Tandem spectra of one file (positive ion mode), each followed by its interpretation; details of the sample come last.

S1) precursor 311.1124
56.9651 4
65.0388 22 C5H5+
72.9603 3
91.0542 100 C7H7+
119.0854 40 C9H11+
127.0709 3
147.0289 5 C5H7O5+
263.8879 4
Call: Likely formula C15H18O7 ([M+H]+, ion C15H19O7+). Estimated probability 0.88. Retention time: 9.7 min.

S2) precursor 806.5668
60.0811 15 C3H10N+
67.0545 4 C5H7+
71.0730 12
86.0965 68 C5H12N+
98.9843 6 H4O4P+
104.1070 4 C5H14NO+
124.9999 38 C2H6O4P+
184.0735 100 C5H15NO4P+
185.0772 3
806.5665 13 C46H81NO8P+ precursor
Call: Probably PC 38:6, C46H80NO8P, as [M+H]+. Estimated probability 0.81. Retention time: 10.4 min.

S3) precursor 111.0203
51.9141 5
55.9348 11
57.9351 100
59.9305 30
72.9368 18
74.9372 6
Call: Likely inorganic or metal-containing ion. Estimated probability 0.80. Retention time: 12.0 min.

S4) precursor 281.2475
55.0546 100 C4H7+
57.0702 92 C4H9+
67.0544 63 C5H7+
69.0700 80 C5H9+
71.0856 50 C5H11+
81.0699 82 C6H9+
83.0855 65 C6H11+
95.0855 66 C7H11+
97.1012 42 C7H13+
109.1011 35 C8H13+
Call: Ion formula C18H33O2+; adduct and structure open. Likely class: Fatty Acyls. Estimated probability 1.00. Retention time: 11.9 min.

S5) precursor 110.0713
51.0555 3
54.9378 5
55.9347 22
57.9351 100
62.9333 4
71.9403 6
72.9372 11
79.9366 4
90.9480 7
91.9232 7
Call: Likely inorganic or metal-containing ion. Estimated probability 0.80. Retention time: 14.1 min.

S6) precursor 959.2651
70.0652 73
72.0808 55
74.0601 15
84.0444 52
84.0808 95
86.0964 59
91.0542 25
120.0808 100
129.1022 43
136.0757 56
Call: By mass alone: 136.0757 C8H10NO+, 129.1022 C6H13N2O+, 120.0808 C8H10N+, 91.0542 C7H7+, 86.0964 C5H12N+, 84.0808 C5H10N+, 84.0444 C4H6NO+, 74.0601 C3H8NO+, 72.0808 C4H10N+, 70.0652 C4H8N+. Often a marker: 136.0757 (tyrosine immonium), 120.0808 (phenylalanine immonium), 91.0542 (benzyl or tropylium); isomers are possible. Retention time: 9.5 min.

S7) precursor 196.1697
55.0183 3 C3H3O+
55.0546 25 C4H7+
67.0544 18 C5H7+
69.0700 7 C5H9+
79.0544 3 C6H7+
81.0699 13 C6H9+
84.0443 6 C4H6NO+
91.9230 3
95.0856 10 C7H11+
196.1698 100 C12H22NO+ precursor
Call: Likely formula C12H21NO ([M+H]+, ion C12H22NO+). Estimated probability 0.74. Retention time: 9.7 min.
Ranked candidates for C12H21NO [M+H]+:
5-[(E)-oct-1-enyl]pyrrolidin-2-one, CCCCCCC=CC1CCC(=O)N1, p=16%
not listed, p=84%

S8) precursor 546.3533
60.0812 10 C3H10N+
71.0730 12
86.0964 23 C5H12N+
104.1070 100 C5H14NO+
146.9817 10 C2H5NaO4P+
184.0735 7
236.1226 6
487.2809 11 C23H45NaO7P+ (C3H9N lost)
530.1633 7
546.3531 30 C26H54NNaO7P+ precursor
Call: Likely formula C26H54NO7P ([M+Na]+, ion C26H54NNaO7P+). Estimated probability 0.97. Retention time: 9.6 min.

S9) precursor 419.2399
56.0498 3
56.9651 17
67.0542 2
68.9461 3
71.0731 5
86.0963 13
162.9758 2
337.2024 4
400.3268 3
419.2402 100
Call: By mass alone: 86.0963 C5H12N+, 67.0542 C5H7+, 56.0498 C3H6N+. Often a marker: 86.0963 (leucine or isoleucine immonium); isomers are possible. Retention time: 10.5 min.

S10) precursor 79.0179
53.0026 100 C3HO+ (C2H2 lost)
53.0389 7
63.9425 5
63.9979 8
79.0213 12
Call: Likely formula C5H2O ([M+H]+, ion C5H3O+). Estimated probability 0.75. Retention time: 14.5 min.

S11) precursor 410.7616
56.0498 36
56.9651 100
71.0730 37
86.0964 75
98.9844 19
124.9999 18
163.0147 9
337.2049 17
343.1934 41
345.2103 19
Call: By mass alone: 86.0964 C5H12N+, 56.0498 C3H6N+. Often a marker: 86.0964 (leucine or isoleucine immonium); isomers are possible. Retention time: 13.9 min.

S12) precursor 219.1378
50.0155 19 C4H2+•
51.0234 32 C4H3+
53.0389 33 C4H5+
55.0545 15 C4H7+
56.9651 100
57.0703 8 C4H9+
69.0700 8 C5H9+
91.9219 6
95.0492 37 C6H7O+
141.0002 9
Call: Tentative composition C14H19O2+. Estimated probability 0.67. Retention time: 11.9 min.

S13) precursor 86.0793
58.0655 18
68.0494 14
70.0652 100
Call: Tentative composition C4H9N2+. What was isolated is the M+1 isotope of that ion. Retention time: 15.2 min.

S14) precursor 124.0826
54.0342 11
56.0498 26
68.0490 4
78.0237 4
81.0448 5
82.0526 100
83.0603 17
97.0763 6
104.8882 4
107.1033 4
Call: No annotation. Retention time: 15.2 min.

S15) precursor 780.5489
57.0702 25 C4H9+
60.0812 10 C3H10N+
67.0545 24 C5H7+
71.0730 25
81.0699 15 C6H9+
86.0964 100 C5H12N+
125.0000 29 C2H6O4P+
146.9818 15
184.0731 72 C5H15NO4P+
780.5473 32 C44H79NO8P+ precursor
Call: Tentatively the lipid PC 36:5 (C44H78NO8P, [M+H]+). Estimated probability 0.67. Retention time: 10.4 min.

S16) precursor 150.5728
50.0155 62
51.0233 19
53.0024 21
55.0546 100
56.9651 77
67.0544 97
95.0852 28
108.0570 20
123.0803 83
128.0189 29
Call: No annotation. Retention time: 8.8 min.

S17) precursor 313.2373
55.0546 32 C4H7+
56.9651 56
57.0702 23 C4H9+
67.0544 46 C5H7+
71.0856 31 C5H11+
81.0700 31 C6H9+
91.0544 22 C7H7+
141.1275 22 C9H17O+
277.2162 30 C18H29O2+ (2 H2O lost)
295.2267 100 C18H31O3+ (H2O lost)
Call: Likely formula C18H32O4 ([M+H]+, ion C18H33O4+). Estimated probability 0.74. Retention time: 9.9 min.

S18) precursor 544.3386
56.0498 5 C3H6N+
60.0811 14 C3H10N+
71.0730 23
86.0964 34 C5H12N+
98.9842 18
104.1071 30 C5H14NO+
125.0000 15
146.9818 4 C2H5NaO4P+
184.0733 100
544.3387 20 C26H52NNaO7P+ precursor
Call: Tentative composition C26H52NNaO7P+. Likely class: Glycerophospholipids. This ion alone may not settle the call. Estimated probability 0.88. Retention time: 10.8 min.

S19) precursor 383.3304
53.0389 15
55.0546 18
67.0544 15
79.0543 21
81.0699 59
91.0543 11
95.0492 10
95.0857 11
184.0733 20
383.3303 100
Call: By mass alone: 95.0857 C7H11+, 95.0492 C6H7O+, 91.0543 C7H7+, 81.0699 C6H9+, 79.0543 C6H7+, 67.0544 C5H7+, 55.0546 C4H7+, 53.0389 C4H5+. Often a marker: 91.0543 (benzyl or tropylium); isomers are possible. Retention time: 15.5 min.

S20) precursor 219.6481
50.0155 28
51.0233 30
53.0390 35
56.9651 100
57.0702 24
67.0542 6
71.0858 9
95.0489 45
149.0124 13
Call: Not annotated. Retention time: 12.6 min.

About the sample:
Source: Homo sapiens
Instrument: Q Exactive
Clinical group: first episode psychosis
Material: plasma
Dataset: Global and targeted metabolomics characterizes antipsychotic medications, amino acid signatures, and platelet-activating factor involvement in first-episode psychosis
